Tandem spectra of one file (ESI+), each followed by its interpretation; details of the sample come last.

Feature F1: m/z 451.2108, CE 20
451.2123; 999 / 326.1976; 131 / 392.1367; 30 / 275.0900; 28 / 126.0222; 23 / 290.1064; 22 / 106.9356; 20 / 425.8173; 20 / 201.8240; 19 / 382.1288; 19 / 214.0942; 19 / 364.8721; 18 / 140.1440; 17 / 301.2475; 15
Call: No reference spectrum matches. No confident formula. Neutral losses: C3H9N to 392.1367. By mass alone: 140.1440 C9H18N+.

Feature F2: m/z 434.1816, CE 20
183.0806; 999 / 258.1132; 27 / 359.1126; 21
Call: Best ion formula, uncertain: C22H28NO8+. (p = 0.68).
Peaks: 183.0806 C13H11O+

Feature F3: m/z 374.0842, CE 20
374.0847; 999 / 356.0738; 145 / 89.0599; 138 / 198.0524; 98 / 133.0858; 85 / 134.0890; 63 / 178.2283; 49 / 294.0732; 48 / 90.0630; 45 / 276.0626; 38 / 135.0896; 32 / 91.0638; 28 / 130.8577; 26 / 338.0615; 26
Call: Likely formula C16H17NO8 ([M+Na]+, ion C16H17NNaO8+). A better scan would help confirm this. (p = 0.76).
Peaks: 89.0599 C4H9O2+; 133.0858 C6H13O3+; 198.0524 C10H9NNaO2+; 294.0732 C15H13NNaO4+; 356.0738 C16H15NNaO7+; 374.0847 precursor
Chance of each structure for C16H17NO8 [M+Na]+: Cc1cc(=O)oc2cc(NC(=O)C3OC(O)C(O)C(O)C3O)ccc12 (in silico) (10%); not listed (90%)

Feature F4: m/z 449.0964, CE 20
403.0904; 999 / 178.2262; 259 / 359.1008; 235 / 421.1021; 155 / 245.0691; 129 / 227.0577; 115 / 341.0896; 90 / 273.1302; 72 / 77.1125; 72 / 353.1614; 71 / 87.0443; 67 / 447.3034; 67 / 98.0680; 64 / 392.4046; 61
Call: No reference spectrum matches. Candidate ion formulas, none certain: C21H18N2NaO8+ (score 0.41, explains 52%). Neutral losses: CO to 421.1021, CH2O2 to 403.0904. By mass alone: 87.0443 C4H7O2+.

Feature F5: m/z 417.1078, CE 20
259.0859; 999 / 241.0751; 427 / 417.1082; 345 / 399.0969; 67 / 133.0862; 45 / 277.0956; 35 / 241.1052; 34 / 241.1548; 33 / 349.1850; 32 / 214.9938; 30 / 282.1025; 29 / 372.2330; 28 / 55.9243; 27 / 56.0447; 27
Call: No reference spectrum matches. Candidate ion formulas, none certain: C15H21N4O8S+ (score 0.55, explains 60%). The first would be C15H20N4O8S as [M+H]+. Under C15H21N4O8S+: fragments: 399.0969 C15H19N4O7S+, 133.0862 C6H13O3+. Neutral losses: C6H8O6 to 241.0751.

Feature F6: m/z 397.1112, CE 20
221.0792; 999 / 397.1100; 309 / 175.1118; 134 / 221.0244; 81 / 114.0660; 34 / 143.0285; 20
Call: Best ion formula, uncertain: C16H22NaO10+. (p = 0.62).
Peaks: 175.1118 C12H15O+; 221.0792 C10H14NaO4+; 397.1100 precursor

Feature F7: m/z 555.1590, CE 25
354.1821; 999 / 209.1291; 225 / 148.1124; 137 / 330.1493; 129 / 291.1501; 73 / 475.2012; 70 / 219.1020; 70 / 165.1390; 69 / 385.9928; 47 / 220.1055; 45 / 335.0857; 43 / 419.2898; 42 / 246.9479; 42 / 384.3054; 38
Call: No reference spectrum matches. Candidate ion formulas, none certain: C25H28N2NaO11+ (score 0.39, explains 68%). By mass alone: 165.1390 C10H17N2+, 148.1124 C10H14N+.

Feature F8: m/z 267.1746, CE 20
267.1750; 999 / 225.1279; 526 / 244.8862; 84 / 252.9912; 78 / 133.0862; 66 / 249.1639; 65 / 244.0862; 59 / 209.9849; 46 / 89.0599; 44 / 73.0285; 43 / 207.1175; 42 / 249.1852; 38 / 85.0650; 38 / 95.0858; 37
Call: Best ion formula, uncertain: C19H23O+. (p = 0.71).
Peaks: 85.0650 C5H9O+; 95.0858 C7H11+; 207.1175 C16H15+; 225.1279 C16H17O+; 249.1639 C19H21+; 267.1750 precursor

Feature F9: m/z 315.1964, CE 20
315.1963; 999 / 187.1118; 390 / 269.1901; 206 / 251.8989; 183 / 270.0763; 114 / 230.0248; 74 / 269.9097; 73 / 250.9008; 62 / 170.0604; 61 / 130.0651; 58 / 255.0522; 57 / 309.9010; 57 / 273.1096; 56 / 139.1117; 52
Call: Best ion formula, uncertain: C20H27O3+.

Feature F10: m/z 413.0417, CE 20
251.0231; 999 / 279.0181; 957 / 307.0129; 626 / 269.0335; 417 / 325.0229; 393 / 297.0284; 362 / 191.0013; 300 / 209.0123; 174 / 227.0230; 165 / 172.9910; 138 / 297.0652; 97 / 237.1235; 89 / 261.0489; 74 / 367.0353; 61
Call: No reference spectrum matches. Candidate ion formulas, none certain: C12H18N2O10PS+ (score 0.11, explains 81%).

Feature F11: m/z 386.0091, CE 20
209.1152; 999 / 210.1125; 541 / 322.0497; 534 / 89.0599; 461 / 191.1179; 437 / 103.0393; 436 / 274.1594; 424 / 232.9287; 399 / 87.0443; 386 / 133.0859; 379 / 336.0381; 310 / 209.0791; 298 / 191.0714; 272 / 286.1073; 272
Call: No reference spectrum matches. No confident formula. By mass alone: 133.0859 C6H13O3+, 103.0393 C4H7O3+, 89.0599 C4H9O2+, 87.0443 C4H7O2+.

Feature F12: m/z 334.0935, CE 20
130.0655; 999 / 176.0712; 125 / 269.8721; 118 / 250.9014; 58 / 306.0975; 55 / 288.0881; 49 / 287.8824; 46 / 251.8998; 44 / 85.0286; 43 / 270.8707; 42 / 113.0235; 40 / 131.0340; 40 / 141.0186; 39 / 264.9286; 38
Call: Ion formula C16H16NO7+; adduct and structure open. A better scan would help confirm this. (p = 0.97).
Peaks: 85.0286 C4H5O2+; 113.0235 C5H5O3+; 130.0655 C9H8N+; 131.0340 C5H7O4+; 176.0712 C10H10NO2+; 288.0881 C15H14NO5+; 306.0975 C15H16NO6+

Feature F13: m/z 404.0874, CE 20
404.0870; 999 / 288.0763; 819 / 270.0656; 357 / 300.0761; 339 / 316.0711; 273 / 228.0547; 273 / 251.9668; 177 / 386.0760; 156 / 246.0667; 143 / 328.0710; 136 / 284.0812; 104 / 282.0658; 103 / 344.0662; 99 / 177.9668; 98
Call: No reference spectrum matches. No confident formula. Neutral losses: H2O to 386.0760, C2H4O2 to 344.0662, C6H8O6 to 228.0547.

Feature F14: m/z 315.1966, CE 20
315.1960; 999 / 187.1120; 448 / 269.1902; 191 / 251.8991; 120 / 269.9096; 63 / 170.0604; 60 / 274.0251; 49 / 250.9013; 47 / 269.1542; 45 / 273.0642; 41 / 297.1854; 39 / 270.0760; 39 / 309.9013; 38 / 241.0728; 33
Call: [M+H]+ of C20H26O3; a weak lead is CC(C)c1ccc2c(c1)C(=O)CC1C(C)(C(=O)O)CCCC21C or something close to it. Class: Prenol lipids. (p = 0.67).
Peaks: 187.1120 C13H15O+; 269.1542 C18H21O2+; 269.1902 C19H25O+; 297.1854 C20H25O2+; 315.1960 precursor
Chance of each structure for C20H26O3 [M+H]+: CC(C)c1ccc2c(c1)C(=O)CC1C(C)(C(=O)O)CCCC21C (45%); CC(C)c1ccc2c(c1)C(=O)CC1C(C)(OC=O)CCCC21C (5%); 12-Oxograndiflorenic acid, C=C1CC23CCC4C(C)(C(=O)O)CCCC4(C)C2=CC(=O)C1C3 (3%); CC(C)c1ccc2c(c1)C(=O)CC1(C)C(C(=O)O)CCCC21C (3%); C=CCOc1ccc2c(c1)C1(C)CCCC(C)(C(=O)O)C1CC2 (3%); not listed (41%)

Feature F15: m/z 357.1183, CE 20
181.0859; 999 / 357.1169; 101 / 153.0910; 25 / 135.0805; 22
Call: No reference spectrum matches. Candidate ion formulas, none certain: C16H21O9+ (score 0.86, explains 53%). The first would be C16H20O9 as [M+H]+. Neutral losses: C6H8O6 to 181.0859.

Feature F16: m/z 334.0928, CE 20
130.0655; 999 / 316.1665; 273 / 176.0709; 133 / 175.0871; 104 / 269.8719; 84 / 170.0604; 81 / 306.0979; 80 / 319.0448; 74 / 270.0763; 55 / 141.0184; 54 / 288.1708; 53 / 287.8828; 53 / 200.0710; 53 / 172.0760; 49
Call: Ion formula C16H16NO7+; adduct and structure open. A better scan would help confirm this. (p = 0.97).
Peaks: 130.0655 C9H8N+; 141.0184 C6H5O4+; 170.0604 C11H8NO+; 172.0760 C11H10NO+; 176.0709 C10H10NO2+; 200.0710 C12H10NO2+; 270.0763 C15H12NO4+; 306.0979 C15H16NO6+

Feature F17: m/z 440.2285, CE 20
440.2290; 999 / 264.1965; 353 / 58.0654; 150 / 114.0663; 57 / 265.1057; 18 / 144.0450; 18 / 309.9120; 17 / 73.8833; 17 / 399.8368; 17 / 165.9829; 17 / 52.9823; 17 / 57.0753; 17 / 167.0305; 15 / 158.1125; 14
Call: Ion formula C22H34NO8+; adduct and structure open. Class: Organooxygen compounds. A better scan would help confirm this. (p = 0.96).
Peaks: 58.0654 C3H8N+; 144.0450 C9H6NO+; 264.1965 C16H26NO2+; 440.2290 precursor
Chance of each structure: CN(C)CC(c1ccc(OC2OC(C(=O)O)C(O)C(O)C2O)cc1)C1(O)CCCCC1 as [M+H]+ (24%); COc1cccc(C2(O)CCCCC2C[N+](C)(C)C2OC(C(=O)O)C(O)C(O)C2O)c1 as [M]+ (5%); COc1cccc(C2(OC3OC(C(=O)O)C(O)C(O)C3O)CCCCC2CN(C)C)c1 as [M+H]+ (in silico) (5%); not listed (66%)

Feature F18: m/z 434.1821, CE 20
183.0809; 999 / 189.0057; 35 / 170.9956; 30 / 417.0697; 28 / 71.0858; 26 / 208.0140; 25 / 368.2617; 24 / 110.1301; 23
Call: Best ion formula, uncertain: C22H28NO8+. A better scan would help confirm this. (p = 0.84).
Peaks: 183.0809 C13H11O+

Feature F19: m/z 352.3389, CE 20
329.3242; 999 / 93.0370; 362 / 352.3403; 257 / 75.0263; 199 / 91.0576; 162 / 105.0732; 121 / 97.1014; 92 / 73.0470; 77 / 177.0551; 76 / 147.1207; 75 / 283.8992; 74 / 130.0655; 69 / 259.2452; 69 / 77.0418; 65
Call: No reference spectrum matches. No confident formula. By mass alone: 130.0655 C9H8N+, 97.1014 C7H13+.

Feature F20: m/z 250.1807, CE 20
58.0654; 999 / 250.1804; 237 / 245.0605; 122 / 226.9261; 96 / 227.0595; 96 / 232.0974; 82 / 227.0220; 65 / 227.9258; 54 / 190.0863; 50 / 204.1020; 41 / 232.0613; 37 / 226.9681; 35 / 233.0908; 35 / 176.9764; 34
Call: Tentatively N,O-Desmethyltramadol, CN(C)CC1CCCCC1(O)c1cccc(O)c1 (C15H23NO2, [M+H]+). (p = 0.69).
Peaks: 58.0654 C3H8N+; 250.1804 precursor
Chance of each structure for C15H23NO2 [M+H]+: N,O-Desmethyltramadol, CN(C)CC1CCCCC1(O)c1cccc(O)c1 (69%); not listed (31%)

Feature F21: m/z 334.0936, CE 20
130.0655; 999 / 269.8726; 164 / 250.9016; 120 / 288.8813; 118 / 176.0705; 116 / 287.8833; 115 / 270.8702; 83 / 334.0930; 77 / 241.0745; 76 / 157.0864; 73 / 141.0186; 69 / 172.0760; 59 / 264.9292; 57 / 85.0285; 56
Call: Ion formula C16H16NO7+; adduct and structure open. A better scan would help confirm this. (p = 0.97).
Peaks: 85.0285 C4H5O2+; 130.0655 C9H8N+; 141.0186 C6H5O4+; 172.0760 C11H10NO+; 176.0705 C10H10NO2+; 334.0930 precursor

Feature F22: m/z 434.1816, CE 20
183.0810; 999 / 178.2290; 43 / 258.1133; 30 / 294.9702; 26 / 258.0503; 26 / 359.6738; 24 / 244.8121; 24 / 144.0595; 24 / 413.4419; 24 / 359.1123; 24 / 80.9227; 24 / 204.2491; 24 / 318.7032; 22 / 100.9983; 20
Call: Best ion formula, uncertain: C22H28NO8+. A better scan would help confirm this. (p = 0.84).
Peaks: 183.0810 C13H11O+

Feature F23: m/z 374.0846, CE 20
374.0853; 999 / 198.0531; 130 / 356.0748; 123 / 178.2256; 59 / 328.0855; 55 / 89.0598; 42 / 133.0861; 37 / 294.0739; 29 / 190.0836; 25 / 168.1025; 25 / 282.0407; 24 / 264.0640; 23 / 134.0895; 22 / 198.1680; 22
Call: Likely formula C16H17NO8 ([M+Na]+, ion C16H17NNaO8+). A better scan would help confirm this. (p = 0.81).
Peaks: 89.0598 C4H9O2+; 133.0861 C6H13O3+; 168.1025 C9H14NO2+; 190.0836 C9H13NNaO2+; 198.0531 C10H9NNaO2+; 264.0640 C14H11NNaO3+; 282.0407 C15H8NO5+; 294.0739 C15H13NNaO4+; 356.0748 C16H15NNaO7+; 374.0853 precursor
Chance of each structure for C16H17NO8 [M+Na]+: Cc1cc(=O)oc2cc(NC(=O)C3OC(O)C(O)C(O)C3O)ccc12 (in silico) (10%); not listed (90%)

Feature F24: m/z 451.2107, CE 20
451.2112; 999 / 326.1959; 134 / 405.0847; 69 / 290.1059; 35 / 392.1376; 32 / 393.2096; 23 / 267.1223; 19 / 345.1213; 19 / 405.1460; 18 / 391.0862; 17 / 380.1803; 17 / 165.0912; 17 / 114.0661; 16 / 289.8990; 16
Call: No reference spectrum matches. No confident formula. Neutral losses: C3H9N to 392.1376. By mass alone: 165.0912 C10H13O2+, 114.0661 C4H8N3O+.

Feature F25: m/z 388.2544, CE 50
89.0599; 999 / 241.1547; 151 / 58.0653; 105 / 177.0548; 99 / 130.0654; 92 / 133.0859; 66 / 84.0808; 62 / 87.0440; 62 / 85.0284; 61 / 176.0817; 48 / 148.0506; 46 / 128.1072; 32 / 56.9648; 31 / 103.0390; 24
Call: [M+NH4]+ of C16H34O9, probably Octaethylene glycol, OCCOCCOCCOCCOCCOCCOCCOCCO. (p = 0.83).
Peaks: 85.0284 C4H5O2+; 87.0440 C4H7O2+; 89.0599 C4H9O2+; 133.0859 C6H13O3+; 177.0548 C10H9O3+
Chance of each structure for C16H34O9 [M+NH4]+: Octaethylene glycol, OCCOCCOCCOCCOCCOCCOCCOCCO (83%); not listed (17%)

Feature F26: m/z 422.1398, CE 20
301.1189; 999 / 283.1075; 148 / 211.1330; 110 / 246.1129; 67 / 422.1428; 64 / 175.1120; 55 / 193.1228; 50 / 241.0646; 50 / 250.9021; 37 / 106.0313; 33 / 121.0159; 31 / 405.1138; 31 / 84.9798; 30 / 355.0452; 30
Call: Likely formula C19H23N3O6S ([M+H]+, ion C19H24N3O6S+). A better scan would help confirm this. (p = 0.72).
Peaks: 175.1120 C12H15O+; 193.1228 C12H17O2+; 211.1330 C12H19O3+; 246.1129 C14H16NO3+; 283.1075 C16H15N2O3+; 301.1189 C16H17N2O4+; 422.1428 precursor

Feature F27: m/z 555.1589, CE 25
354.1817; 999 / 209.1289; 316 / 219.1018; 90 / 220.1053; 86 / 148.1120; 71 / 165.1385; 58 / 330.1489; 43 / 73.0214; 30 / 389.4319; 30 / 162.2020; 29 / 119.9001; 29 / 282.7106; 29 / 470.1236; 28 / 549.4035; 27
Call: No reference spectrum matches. No confident formula. By mass alone: 165.1385 C10H17N2+, 148.1120 C10H14N+.

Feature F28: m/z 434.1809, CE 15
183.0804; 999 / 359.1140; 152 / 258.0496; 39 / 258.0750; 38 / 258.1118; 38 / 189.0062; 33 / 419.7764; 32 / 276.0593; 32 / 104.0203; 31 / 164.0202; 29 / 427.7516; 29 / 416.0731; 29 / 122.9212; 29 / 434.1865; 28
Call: Best ion formula, uncertain: C22H28NO8+. A better scan would help confirm this. (p = 0.81).
Peaks: 183.0804 C13H11O+; 359.1140 C19H19O7+; 434.1865 precursor

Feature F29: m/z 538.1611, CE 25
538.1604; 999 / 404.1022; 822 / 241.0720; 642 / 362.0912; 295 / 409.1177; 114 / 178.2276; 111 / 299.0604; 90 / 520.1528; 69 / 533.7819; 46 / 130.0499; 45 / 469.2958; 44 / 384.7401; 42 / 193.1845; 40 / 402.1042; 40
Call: Likely formula C22H27N5O9S ([M+H]+, ion C22H28N5O9S+). (p = 0.74).
Peaks: 130.0499 C5H8NO3+; 299.0604 C14H11N4O2S+; 362.0912 C14H20NO8S+; 402.1042 C17H16N5O7+; 409.1177 C17H21N4O6S+; 538.1604 precursor
Chance of each structure for C22H27N5O9S [M+H]+: CC(=O)NC(CSCc1cc2c(cc1C)nc1c(=O)[nH]c(=O)nc-1n2CC(O)C(O)C(O)CO)C(=O)O (in silico) (16%); CC(=O)NC(CSCc1cc2nc3c(=O)[nH]c(=O)nc-3n(CC(O)C(O)C(O)CO)c2cc1C)C(=O)O (in silico) (3%); not listed (81%)

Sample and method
Source given for the study: Homo sapiens
Dataset: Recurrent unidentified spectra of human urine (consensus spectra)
